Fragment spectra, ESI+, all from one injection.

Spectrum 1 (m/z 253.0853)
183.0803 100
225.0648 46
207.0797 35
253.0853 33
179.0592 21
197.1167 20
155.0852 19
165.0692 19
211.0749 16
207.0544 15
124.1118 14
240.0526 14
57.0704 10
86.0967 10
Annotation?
Best ion formula, uncertain: C16H13O3+. Retention time: 3.8 min.

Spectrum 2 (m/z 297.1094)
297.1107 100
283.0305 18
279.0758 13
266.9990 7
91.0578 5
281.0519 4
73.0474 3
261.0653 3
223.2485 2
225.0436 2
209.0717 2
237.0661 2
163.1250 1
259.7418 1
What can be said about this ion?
The ion is C16H18NaO4+. This ion alone may not settle the call. Retention time: 3.8 min.

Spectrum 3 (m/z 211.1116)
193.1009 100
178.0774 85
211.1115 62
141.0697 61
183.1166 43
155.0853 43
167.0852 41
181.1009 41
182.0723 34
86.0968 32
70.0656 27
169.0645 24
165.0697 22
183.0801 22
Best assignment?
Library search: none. No formula scored well. Mass differences fit H2O to 193.1009, CO to 183.1166, CH2O to 181.1009, C3H6 to 169.0645. Small ions: 155.0853 C12H11+, 141.0697 C11H9+, 86.0968 C5H12N+. Commonly read as 86.0968 (leucine or isoleucine immonium), though other structures fit. Retention time: 4.0 min.

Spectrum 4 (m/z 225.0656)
225.0654 100 C13H9N2O2+ precursor
207.0550 88 C13H7N2O+
179.0601 22 C12H7N2+
Which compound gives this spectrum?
[M+H]+ of C13H8N2O2, probably phenazine-1-carboxylic acid, O=C(O)c1cccc2nc3ccccc3nc12. Likely class: Diazanaphthalenes. Estimated probability 0.90. Retention time: 3.8 min.
Ranked candidates for C13H8N2O2 [M+H]+: phenazine-1-carboxylic acid, O=C(O)c1cccc2nc3ccccc3nc12 0.90; none of these 0.10

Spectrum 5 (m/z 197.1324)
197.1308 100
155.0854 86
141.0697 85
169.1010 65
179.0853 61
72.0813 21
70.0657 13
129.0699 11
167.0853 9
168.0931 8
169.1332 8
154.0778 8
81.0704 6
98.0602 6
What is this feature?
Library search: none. No formula scored well. Mass differences fit C2H4 to 169.1010, C3H6 to 155.0854, C4H8 to 141.0697, C5H8 to 129.0699. Small ions: 169.1010 C13H13+, 155.0854 C12H11+, 141.0697 C11H9+, 129.0699 C10H9+, 81.0704 C6H9+. Retention time: 4.0 min.

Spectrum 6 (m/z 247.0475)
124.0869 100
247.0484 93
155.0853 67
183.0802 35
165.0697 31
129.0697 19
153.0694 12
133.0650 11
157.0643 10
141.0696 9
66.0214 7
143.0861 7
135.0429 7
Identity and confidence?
Best ion formula, uncertain: C13H8N2NaO2+. This ion alone may not settle the call. Retention time: 3.7 min.

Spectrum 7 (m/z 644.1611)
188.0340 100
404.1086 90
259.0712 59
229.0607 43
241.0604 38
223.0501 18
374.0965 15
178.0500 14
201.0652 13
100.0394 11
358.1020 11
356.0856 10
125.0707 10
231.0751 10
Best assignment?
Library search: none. No formula scored well. Small ions: 125.0707 C6H9N2O+, 100.0394 C4H6NO2+. Retention time: 3.9 min.

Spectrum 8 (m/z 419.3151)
71.0861 100 C5H11+
149.0231 93 C8H5O3+
57.0705 53 C4H9+
85.1017 37 C6H13+
221.1859 11
303.3372 5
349.3966 5
250.9815 4
Identity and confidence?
Ion C26H43O4+, likely [M+H]+ of C26H42O4; structure open. Likely class: Benzene and substituted derivatives. Estimated probability 0.97. Retention time: 3.8 min.
Ranked candidates for C26H42O4 [M+H]+: Diisononyl phthalate, CC(C)CCCCCCOC(=O)c1ccccc1C(=O)OCCCCCCC(C)C 0.30; Bis(3,5,5-trimethylhexyl) phthalate, CC(CCOC(=O)c1ccccc1C(=O)OCCC(C)CC(C)(C)C)CC(C)(C)C 0.05; bis(2,4-dimethylheptyl) benzene-1,2-dicarboxylate, CCCC(C)CC(C)COC(=O)c1ccccc1C(=O)OCC(C)CC(C)CCC 0.03; none of these 0.62

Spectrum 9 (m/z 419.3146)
71.0861 100 C5H11+
149.0233 99 C8H5O3+
85.1016 50 C6H13+
57.0705 47 C4H9+
221.1472 9
221.1689 7
268.7198 5
294.1256 5
Identity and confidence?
Ion C26H43O4+, likely [M+H]+ of C26H42O4; structure open. Likely class: Benzene and substituted derivatives. Estimated probability 0.98. Retention time: 3.7 min.
Ranked candidates for C26H42O4 [M+H]+: Diisononyl phthalate, CC(C)CCCCCCOC(=O)c1ccccc1C(=O)OCCCCCCC(C)C 0.30; Bis(3,5,5-trimethylhexyl) phthalate, CC(CCOC(=O)c1ccccc1C(=O)OCCC(C)CC(C)(C)C)CC(C)(C)C 0.05; bis(2,4-dimethylheptyl) benzene-1,2-dicarboxylate, CCCC(C)CC(C)COC(=O)c1ccccc1C(=O)OCC(C)CC(C)CCC 0.03; none of these 0.62

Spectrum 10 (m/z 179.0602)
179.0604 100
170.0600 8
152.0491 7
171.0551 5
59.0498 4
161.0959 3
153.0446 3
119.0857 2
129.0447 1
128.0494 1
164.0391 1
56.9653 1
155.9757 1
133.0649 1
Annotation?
The ion is C12H7N2+. May be an in-source fragment. Retention time: 3.9 min.

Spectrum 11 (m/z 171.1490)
89.0713 100 C3H9N2O+
171.1490 86 C9H19N2O+ precursor
72.0449 84 C3H6NO+
83.0860 25 C6H11+
55.0549 8 C4H7+
143.0853 7
129.0704 6
142.1464 5
Annotation?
Ion C9H19N2O+, likely [M+H]+ of C9H18N2O; structure open. Estimated probability 0.90. Retention time: 3.8 min.
Ranked candidates for C9H18N2O [M+H]+: 3-Cyclohexyl-1,1-dimethylurea, CN(C)C(=O)NC1CCCCC1 0.28; none of these 0.72

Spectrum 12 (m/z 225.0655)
225.0654 100 C13H9N2O2+ precursor
207.0550 90 C13H7N2O+
179.0601 22 C12H7N2+
Which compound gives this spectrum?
[M+H]+ of C13H8N2O2, probably phenazine-1-carboxylic acid, O=C(O)c1cccc2nc3ccccc3nc12. Likely class: Diazanaphthalenes. Estimated probability 0.90. Retention time: 3.9 min.
Ranked candidates for C13H8N2O2 [M+H]+: phenazine-1-carboxylic acid, O=C(O)c1cccc2nc3ccccc3nc12 0.90; none of these 0.10

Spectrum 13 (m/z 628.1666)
225.0655 100 C13H9N2O2+
188.0340 55 C10H6NO3+
404.1082 49
207.0550 29 C13H7N2O+
259.0708 28 C13H11N2O4+
229.0604 22 C12H9N2O3+
178.0494 7 C9H8NO3+
374.0970 6
356.0869 6
100.0396 6 C4H6NO2+
201.0657 6 C11H9N2O2+
146.0448 6 C5H8NO4+
179.0604 5 C12H7N2+
358.1025 5
Which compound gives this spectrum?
Best ion formula, uncertain: C31H26N5O10+. Estimated probability 0.58. Retention time: 3.7 min.

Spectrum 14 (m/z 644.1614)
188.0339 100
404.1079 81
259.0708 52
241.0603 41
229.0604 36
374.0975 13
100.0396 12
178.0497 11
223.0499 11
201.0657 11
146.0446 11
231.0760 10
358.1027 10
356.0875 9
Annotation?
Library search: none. No formula scored well. Small ions: 146.0446 C5H8NO4+, 100.0396 C4H6NO2+. Retention time: 3.7 min.

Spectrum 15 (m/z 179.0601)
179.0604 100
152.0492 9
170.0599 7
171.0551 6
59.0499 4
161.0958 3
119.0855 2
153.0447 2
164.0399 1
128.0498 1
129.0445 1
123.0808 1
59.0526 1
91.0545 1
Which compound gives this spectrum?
The ion is C12H7N2+. May be an in-source fragment. Retention time: 3.7 min.

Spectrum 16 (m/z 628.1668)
225.0655 100 C13H9N2O2+
188.0339 59 C10H6NO3+
404.1081 43
259.0709 31 C13H11N2O4+
207.0549 30 C13H7N2O+
229.0604 22 C12H9N2O3+
374.0975 7
231.0757 6
178.0497 6 C9H8NO3+
146.0446 6 C5H8NO4+
100.0396 6 C4H6NO2+
201.0656 6 C11H9N2O2+
356.0870 6
179.0601 5 C12H7N2+
What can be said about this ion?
Best ion formula, uncertain: C31H26N5O10+. Estimated probability 0.58. Retention time: 3.9 min.

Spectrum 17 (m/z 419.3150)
149.0232 100 C8H5O3+
71.0861 100 C5H11+
85.1017 58 C6H13+
57.0705 56 C4H9+
167.0327 5
89.8596 5
Best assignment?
Ion C26H43O4+, likely [M+H]+ of C26H42O4; structure open. Likely class: Benzene and substituted derivatives. Estimated probability 0.98. Retention time: 3.9 min.
Ranked candidates for C26H42O4 [M+H]+: Diisononyl phthalate, CC(C)CCCCCCOC(=O)c1ccccc1C(=O)OCCCCCCC(C)C 0.30; Bis(3,5,5-trimethylhexyl) phthalate, CC(CCOC(=O)c1ccccc1C(=O)OCCC(C)CC(C)(C)C)CC(C)(C)C 0.05; bis(2,4-dimethylheptyl) benzene-1,2-dicarboxylate, CCCC(C)CC(C)COC(=O)c1ccccc1C(=O)OCC(C)CC(C)CCC 0.03; none of these 0.62

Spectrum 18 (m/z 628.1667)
225.0655 100 C13H9N2O2+
188.0340 56 C10H6NO3+
404.1082 45
259.0709 30 C13H11N2O4+
207.0550 28 C13H7N2O+
229.0605 21 C12H9N2O3+
100.0396 7 C4H6NO2+
374.0978 6
178.0497 6 C9H8NO3+
179.0603 6 C12H7N2+
146.0446 6 C5H8NO4+
356.0866 6
201.0654 6 C11H9N2O2+
231.0764 5 C12H11N2O3+
Annotation?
Best ion formula, uncertain: C31H26N5O10+. Estimated probability 0.58. Retention time: 3.8 min.

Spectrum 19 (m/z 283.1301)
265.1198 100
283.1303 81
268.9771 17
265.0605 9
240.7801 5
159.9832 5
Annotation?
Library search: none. Candidate ion formulas, none certain: C11H24O6P+ 0.77; C16H20NaO3+ 0.12. If right, neutral C11H23O6P, [M+H]+. Mass differences fit H2O to 265.1198. Retention time: 4.0 min.

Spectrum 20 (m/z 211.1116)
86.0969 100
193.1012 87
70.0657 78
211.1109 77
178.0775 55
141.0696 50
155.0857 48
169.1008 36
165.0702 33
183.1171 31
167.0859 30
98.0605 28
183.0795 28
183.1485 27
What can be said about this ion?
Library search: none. No formula scored well. Mass differences fit H2O to 193.1012, CO to 183.1171, C2H2O to 169.1008, C2H6O to 165.0702. Small ions: 167.0859 C13H11+, 165.0702 C13H9+, 155.0857 C12H11+, 86.0969 C5H12N+. Commonly read as 86.0969 (leucine or isoleucine immonium), though other structures fit. Retention time: 3.9 min.

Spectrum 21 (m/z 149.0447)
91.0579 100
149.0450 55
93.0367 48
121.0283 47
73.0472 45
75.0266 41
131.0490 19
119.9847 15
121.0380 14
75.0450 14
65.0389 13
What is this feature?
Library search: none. No formula scored well. Mass differences fit C2H2O3 to 75.0450. Retention time: 4.0 min.

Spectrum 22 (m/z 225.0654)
225.0654 100 C13H9N2O2+ precursor
207.0549 94 C13H7N2O+
179.0601 23 C12H7N2+
Identity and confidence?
[M+H]+ of C13H8N2O2, probably phenazine-1-carboxylic acid, O=C(O)c1cccc2nc3ccccc3nc12. Likely class: Diazanaphthalenes. Estimated probability 0.90. Retention time: 3.7 min.
Ranked candidates for C13H8N2O2 [M+H]+: phenazine-1-carboxylic acid, O=C(O)c1cccc2nc3ccccc3nc12 0.90; none of these 0.10

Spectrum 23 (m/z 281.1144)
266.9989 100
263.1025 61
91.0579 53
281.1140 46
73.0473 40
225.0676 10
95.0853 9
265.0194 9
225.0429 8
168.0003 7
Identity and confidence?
The ion is C16H18NaO3+. This ion alone may not settle the call. Much of the strong signal is not assigned to this ion. Retention time: 3.8 min.

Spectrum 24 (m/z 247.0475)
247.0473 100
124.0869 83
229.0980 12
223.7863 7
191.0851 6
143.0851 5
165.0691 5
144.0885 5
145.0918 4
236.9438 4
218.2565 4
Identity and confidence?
Best ion formula, uncertain: C13H8N2NaO2+. This ion alone may not settle the call. Retention time: 3.9 min.

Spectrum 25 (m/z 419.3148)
149.0232 100 C8H5O3+
71.0861 91 C5H11+
57.0705 47 C4H9+
85.1016 46 C6H13+
401.0982 12
225.0288 8
Best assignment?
Ion C26H43O4+, likely [M+H]+ of C26H42O4; structure open. Likely class: Benzene and substituted derivatives. Estimated probability 0.98. Retention time: 4.1 min.
Ranked candidates for C26H42O4 [M+H]+: Diisononyl phthalate, CC(C)CCCCCCOC(=O)c1ccccc1C(=O)OCCCCCCC(C)C 0.30; Bis(3,5,5-trimethylhexyl) phthalate, CC(CCOC(=O)c1ccccc1C(=O)OCCC(C)CC(C)(C)C)CC(C)(C)C 0.05; bis(2,4-dimethylheptyl) benzene-1,2-dicarboxylate, CCCC(C)CC(C)COC(=O)c1ccccc1C(=O)OCC(C)CC(C)CCC 0.03; none of these 0.62

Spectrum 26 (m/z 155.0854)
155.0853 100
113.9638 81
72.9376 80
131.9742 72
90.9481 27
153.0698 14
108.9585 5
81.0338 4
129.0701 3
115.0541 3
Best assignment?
Best ion formula, uncertain: C12H11+. May be an in-source fragment. Much of the strong signal is not assigned to this ion. Retention time: 4.0 min.

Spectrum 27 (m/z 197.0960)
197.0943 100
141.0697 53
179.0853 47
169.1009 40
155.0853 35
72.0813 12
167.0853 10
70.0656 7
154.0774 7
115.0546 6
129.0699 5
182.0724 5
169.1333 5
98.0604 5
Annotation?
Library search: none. No formula scored well. Mass differences fit H2O to 179.0853, CO to 169.1009, CH2O to 167.0853, C2H2O to 155.0853. Small ions: 169.1009 C13H13+, 155.0853 C12H11+, 141.0697 C11H9+, 129.0699 C10H9+, 115.0546 C9H7+, 72.0813 C4H10N+. Retention time: 4.0 min.

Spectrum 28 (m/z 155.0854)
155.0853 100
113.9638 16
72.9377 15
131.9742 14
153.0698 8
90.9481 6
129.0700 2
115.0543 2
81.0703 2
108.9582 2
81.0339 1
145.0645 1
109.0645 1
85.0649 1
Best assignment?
Best ion formula, uncertain: C12H11+. May be an in-source fragment. Retention time: 3.9 min.

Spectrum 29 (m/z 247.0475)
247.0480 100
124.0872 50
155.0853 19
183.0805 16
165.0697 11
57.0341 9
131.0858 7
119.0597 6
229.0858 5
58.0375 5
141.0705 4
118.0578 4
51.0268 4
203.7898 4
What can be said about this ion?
Best ion formula, uncertain: C13H8N2NaO2+. This ion alone may not settle the call. Retention time: 3.6 min.

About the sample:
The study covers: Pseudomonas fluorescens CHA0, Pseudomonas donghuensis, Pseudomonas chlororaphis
MS platform: Q Exactive HF
Study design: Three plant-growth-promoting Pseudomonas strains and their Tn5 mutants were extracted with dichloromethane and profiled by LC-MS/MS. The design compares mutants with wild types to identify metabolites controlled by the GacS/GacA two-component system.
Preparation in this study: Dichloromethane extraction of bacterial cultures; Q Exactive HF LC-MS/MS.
Run details: extract: dichloromethane
Dataset: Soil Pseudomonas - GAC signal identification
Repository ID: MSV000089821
